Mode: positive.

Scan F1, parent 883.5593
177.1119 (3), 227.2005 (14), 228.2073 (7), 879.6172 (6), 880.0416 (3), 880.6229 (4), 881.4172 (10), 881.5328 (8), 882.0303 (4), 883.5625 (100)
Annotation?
Tentatively CCCCCCCCCCCC(=O)OCCOCCOCCOCCOCCOCCOCCOCCOCCOCCOCCOCCOCCOCCOCCO or a related isomer (C42H84O17, [M+Na]+). RT = 369 s

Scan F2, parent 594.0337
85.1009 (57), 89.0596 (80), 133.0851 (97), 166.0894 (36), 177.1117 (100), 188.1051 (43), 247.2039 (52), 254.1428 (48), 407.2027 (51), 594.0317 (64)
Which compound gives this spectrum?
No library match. No confident formula. Fragments with one fitting formula: 89.0596 C4H9O2+, 85.1009 C6H13+. Commonly read as 89.0596 (polyethylene glycol unit), though other structures fit. RT = 369 s

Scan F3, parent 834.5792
89.0589 (12, C4H9O2+), 133.0851 (11, C6H13O3+), 227.1998 (100, C14H27O2+), 228.2040 (14), 817.5397 (9), 832.5501 (10), 833.0521 (10), 834.5771 (61, C40H84NO16+ precursor)
What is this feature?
Likely CCCCCCCCCCCC(=O)OCCOCCOCCOCCOCCOCCOCCOCCOCCOCCOCCOCCOCCOCCO or a close isomer (C40H80O16, [M+NH4]+). Class: Fatty Acyls. Confidence 0.73. RT = 369 s.
Ranked candidates for C40H80O16 [M+NH4]+: CCCCCCCCCCCC(=O)OCCOCCOCCOCCOCCOCCOCCOCCOCCOCCOCCOCCOCCOCCO, p=0.73 | something else, p=0.27

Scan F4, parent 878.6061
89.0600 (10, C4H9O2+), 133.0853 (15, C6H13O3+), 177.1106 (5), 227.2003 (100, C14H27O2+), 228.2028 (14), 861.5758 (7, C42H85O17+ (loss of NH3)), 876.5756 (5), 877.0776 (7), 878.6078 (52, C42H88NO17+ precursor)
What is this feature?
Likely CCCCCCCCCCCC(=O)OCCOCCOCCOCCOCCOCCOCCOCCOCCOCCOCCOCCOCCOCCOCCO or a close isomer (C42H84O17, [M+NH4]+). Class: Fatty Acyls. Confidence 0.74. RT = 370 s.
Ranked candidates for C42H84O17 [M+NH4]+: CCCCCCCCCCCC(=O)OCCOCCOCCOCCOCCOCCOCCOCCOCCOCCOCCOCCOCCOCCOCCO, p=0.74 | something else, p=0.26

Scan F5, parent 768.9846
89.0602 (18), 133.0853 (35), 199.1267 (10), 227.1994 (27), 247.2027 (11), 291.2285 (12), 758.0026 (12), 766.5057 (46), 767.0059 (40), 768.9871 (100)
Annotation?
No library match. No confident formula. Fragments with one fitting formula: 89.0602 C4H9O2+. Commonly read as 89.0602 (polyethylene glycol unit), though other structures fit. RT = 369 s

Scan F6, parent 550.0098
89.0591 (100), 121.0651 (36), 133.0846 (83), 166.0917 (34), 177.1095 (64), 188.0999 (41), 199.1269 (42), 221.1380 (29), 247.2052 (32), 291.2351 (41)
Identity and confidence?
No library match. No confident formula. Fragments with one fitting formula: 121.0651 C8H9O+, 89.0591 C4H9O2+. Commonly read as 89.0591 (polyethylene glycol unit), though other structures fit. RT = 369 s

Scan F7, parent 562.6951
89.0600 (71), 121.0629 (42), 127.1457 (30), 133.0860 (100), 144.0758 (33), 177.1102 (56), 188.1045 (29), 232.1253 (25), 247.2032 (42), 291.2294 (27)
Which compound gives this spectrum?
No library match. No confident formula. Fragments with one fitting formula: 144.0758 C5H10N3O2+, 133.0860 C6H13O3+, 89.0600 C4H9O2+. Commonly read as 133.0860 (polyethylene glycol unit), 89.0600 (polyethylene glycol unit), though other structures fit. RT = 369 s

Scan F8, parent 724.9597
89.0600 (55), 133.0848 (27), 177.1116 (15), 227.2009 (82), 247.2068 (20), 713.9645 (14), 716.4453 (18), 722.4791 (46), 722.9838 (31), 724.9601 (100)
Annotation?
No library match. No confident formula. Fragments with one fitting formula: 89.0600 C4H9O2+. Commonly read as 89.0600 (polyethylene glycol unit), though other structures fit. RT = 370 s

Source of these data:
Sample origin: Homo sapiens
Instrument: maXis impact HD
Run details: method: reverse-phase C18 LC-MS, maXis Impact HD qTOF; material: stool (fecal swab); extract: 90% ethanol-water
Study: American Gut Phase 1 - Metabolomics
MassIVE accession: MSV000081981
